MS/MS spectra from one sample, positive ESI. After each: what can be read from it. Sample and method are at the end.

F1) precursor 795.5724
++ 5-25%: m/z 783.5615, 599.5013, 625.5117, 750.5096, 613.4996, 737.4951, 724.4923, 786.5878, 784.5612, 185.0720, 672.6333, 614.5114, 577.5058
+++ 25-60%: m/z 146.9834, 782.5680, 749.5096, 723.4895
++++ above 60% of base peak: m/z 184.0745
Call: Best ion formula, uncertain: C45H81NO8P+. tR 9.8 min.

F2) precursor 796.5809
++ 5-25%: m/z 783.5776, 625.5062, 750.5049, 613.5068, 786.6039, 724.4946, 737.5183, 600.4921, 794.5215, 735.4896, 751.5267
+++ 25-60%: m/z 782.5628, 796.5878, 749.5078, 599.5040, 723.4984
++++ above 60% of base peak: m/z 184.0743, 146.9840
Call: C45H83NO8P+; most likely C45H82NO8P as [M+H]+. No structure assigned. tR 9.9 min.
Annotated peaks: 796.5878: C45H83NO8P+ (precursor); 783.5776: C44H82NO8P+•; 782.5628: C44H81NO8P+ (CH2 lost); 751.5267: C43H76O8P+ (C2H7N lost); 724.4946: C40H71NO8P+ (C5H12 lost); 723.4984: C41H72O8P+ (C4H11N lost); 599.5040: C39H67O4+ (C6H16NO4P lost)

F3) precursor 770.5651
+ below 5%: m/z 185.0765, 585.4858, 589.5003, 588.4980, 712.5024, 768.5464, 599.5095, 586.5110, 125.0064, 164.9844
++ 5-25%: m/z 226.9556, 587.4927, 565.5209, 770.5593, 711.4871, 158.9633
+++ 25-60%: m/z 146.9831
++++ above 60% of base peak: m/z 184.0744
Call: Best ion formula, uncertain: C43H81NO8P+. tR 10.0 min.
Annotated peaks: 770.5593: C43H81NO8P+ (precursor); 585.4858: C38H65O4+ (C5H16NO4P lost)

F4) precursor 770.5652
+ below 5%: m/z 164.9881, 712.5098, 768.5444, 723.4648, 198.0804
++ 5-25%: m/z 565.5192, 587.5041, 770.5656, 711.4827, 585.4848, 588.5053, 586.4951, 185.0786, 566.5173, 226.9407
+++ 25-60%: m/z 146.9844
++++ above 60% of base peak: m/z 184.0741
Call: Best ion formula, uncertain: C43H81NO8P+. tR 10.0 min.
Annotated peaks: 770.5656: C43H81NO8P+ (precursor); 587.5041: C38H67O4+ (C5H14NO4P lost); 585.4848: C38H65O4+ (C5H16NO4P lost); 565.5192: C36H69O4+

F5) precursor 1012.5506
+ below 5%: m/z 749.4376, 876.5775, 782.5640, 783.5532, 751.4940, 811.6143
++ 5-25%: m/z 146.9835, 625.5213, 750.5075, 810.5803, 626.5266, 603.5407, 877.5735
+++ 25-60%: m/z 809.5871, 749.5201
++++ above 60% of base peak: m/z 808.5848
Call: C53H84NNaO14P+; most likely C53H84NO14P as [M+Na]+. No structure assigned. This scan alone may not settle the call. tR 10.2 min.
Structure candidates for C53H84NO14P [M+Na]+, most likely first: Ridaforolimus, COC1CC2CCC(C)C(O)(O2)C(=O)C(=O)N2CCCCC2C(=O)OC(C(C)CC2CCC(OP(C)(C)=O)C(OC)C2)CC(=O)C(C)C=C(C)C(O)C(OC)C(=O)C(C)CC(C)C=CC=CC=C1C 0.34; COC1CC2CCC(C)C(O)(O2)C(=O)C(=O)N2CCCCC2C(=O)OC(C(C)CC2CCC(OP(C)(C)=O)C(OC)C2)CC(=O)C(C)=CC(C)C(O)C(OC)C(=O)C(C)CC(C)C=CC=CC=C1C 0.05; COC1CC2CCC(C)C(O)(O2)C(=O)C(=O)N2CCCCC2C(=O)OC(CCCC2CCC(OP(C)(C)=O)C(OC)C2)CC(=O)C(C)C=C(C)C(O)C(OC)C(=O)C(C)CC(C)C=CC=CC=C1C 0.04; COC1CC2CCC(C)C(O)(O2)C(=O)C(=O)N2CCCCC2C(=O)OC(C(C)CCOC2CCC(OP(C)(C)=O)CC2)CC(=O)C(C)C=C(C)C(O)C(OC)C(=O)C(C)CC(C)C=CC=CC=C1C 0.04; none of these 0.53
Annotated peaks: 808.5848: C51H79NNaO5+

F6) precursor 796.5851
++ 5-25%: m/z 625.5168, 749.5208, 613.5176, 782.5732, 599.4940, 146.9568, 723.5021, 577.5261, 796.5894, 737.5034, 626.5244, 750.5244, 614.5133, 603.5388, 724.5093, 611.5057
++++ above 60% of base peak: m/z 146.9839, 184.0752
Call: C45H83NO8P+; most likely C45H82NO8P as [M+H]+. No structure assigned. tR 10.2 min.
Annotated peaks: 796.5894: C45H83NO8P+ (precursor); 782.5732: C44H81NO8P+ (CH2 lost); 614.5133: C39H68NO4+ (C6H15O4P lost); 613.5176: C40H69O4+ (C5H14NO4P lost); 184.0752: C12H10NO+

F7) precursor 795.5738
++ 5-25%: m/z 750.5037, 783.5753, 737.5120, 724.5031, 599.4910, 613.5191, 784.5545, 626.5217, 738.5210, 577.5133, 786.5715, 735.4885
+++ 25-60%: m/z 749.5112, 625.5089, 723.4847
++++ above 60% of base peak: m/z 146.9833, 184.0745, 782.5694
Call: Best ion formula, uncertain: C45H81NO8P+. What was isolated is the M+1 isotope of that ion. tR 10.4 min.

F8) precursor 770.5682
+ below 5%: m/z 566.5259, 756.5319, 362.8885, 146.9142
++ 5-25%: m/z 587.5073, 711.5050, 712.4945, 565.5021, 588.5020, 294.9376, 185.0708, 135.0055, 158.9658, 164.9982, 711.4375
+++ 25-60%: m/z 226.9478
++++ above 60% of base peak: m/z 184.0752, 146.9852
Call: C43H81NO8P+; most likely C43H80NO8P as [M+H]+. No structure assigned. tR 10.5 min.
Annotated peaks: 712.4945: C39H71NO8P+ (C4H10 lost); 184.0752: C12H10NO+

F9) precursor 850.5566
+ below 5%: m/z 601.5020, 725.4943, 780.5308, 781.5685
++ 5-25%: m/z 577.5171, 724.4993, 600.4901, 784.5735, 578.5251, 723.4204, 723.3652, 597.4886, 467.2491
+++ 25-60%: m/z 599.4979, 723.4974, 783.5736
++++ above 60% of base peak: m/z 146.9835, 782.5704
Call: Best ion formula, uncertain: C45H82NNaO10P+. Another ion of the same compound would help confirm this. tR 10.6 min.
Annotated peaks: 723.4204: C37H65NaO10P+ (C8H17N lost)

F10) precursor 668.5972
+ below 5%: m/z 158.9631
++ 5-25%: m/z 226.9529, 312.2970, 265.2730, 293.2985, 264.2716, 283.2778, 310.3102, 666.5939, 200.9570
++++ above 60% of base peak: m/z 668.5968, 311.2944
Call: Best ion formula, uncertain: C44H78NO3+. This scan alone may not settle the call. tR 10.7 min.
Annotated peaks: 668.5968: C44H78NO3+ (precursor); 311.2944: C20H39O2+; 310.3102: C20H40NO+

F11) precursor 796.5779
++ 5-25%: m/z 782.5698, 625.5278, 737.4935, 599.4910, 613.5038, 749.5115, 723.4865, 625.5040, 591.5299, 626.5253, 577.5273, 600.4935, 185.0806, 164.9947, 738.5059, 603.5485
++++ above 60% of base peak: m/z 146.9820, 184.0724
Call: Best ion formula, uncertain: C45H83NO8P+. This scan alone may not settle the call. tR 10.8 min.

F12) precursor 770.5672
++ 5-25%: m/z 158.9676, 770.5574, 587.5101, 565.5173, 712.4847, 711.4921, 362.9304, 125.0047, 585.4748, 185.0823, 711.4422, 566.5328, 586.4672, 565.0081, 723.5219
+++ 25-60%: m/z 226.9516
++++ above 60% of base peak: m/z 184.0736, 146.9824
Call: C43H81NO8P+; most likely C43H80NO8P as [M+H]+. No structure assigned. tR 10.9 min.
Annotated peaks: 712.4847: C39H71NO8P+ (C4H10 lost); 711.4921: C40H72O8P+ (C3H9N lost); 565.5173: C36H69O4+; 184.0736: C5H15NO4P+; 158.9676: CH4O7P+

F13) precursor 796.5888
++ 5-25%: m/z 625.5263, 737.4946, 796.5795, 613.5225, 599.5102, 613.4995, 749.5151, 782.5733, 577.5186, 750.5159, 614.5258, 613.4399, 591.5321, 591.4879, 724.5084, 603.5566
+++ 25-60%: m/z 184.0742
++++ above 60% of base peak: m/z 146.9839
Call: Best ion formula, uncertain: C45H83NO8P+. This scan alone may not settle the call. tR 11.0 min.
Annotated peaks: 796.5795: C45H83NO8P+ (precursor); 782.5733: C44H81NO8P+ (CH2 lost); 591.5321: C38H71O4+; 591.4879: C37H68O3P+; 577.5186: C37H69O4+

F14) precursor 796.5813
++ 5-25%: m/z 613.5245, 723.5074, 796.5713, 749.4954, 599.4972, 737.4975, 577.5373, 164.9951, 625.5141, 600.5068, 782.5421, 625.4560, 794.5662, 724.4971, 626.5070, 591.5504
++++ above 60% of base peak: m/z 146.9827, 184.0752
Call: Best ion formula, uncertain: C45H83NO8P+. tR 11.0 min.

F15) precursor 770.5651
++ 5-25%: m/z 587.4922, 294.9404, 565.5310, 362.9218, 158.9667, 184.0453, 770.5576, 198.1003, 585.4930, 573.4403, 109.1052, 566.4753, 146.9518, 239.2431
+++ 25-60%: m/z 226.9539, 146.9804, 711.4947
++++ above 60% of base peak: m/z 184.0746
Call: Best ion formula, uncertain: C43H81NO8P+. tR 11.0 min.

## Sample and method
Source given for the study: animalia
Acquired on: maXis
Preparation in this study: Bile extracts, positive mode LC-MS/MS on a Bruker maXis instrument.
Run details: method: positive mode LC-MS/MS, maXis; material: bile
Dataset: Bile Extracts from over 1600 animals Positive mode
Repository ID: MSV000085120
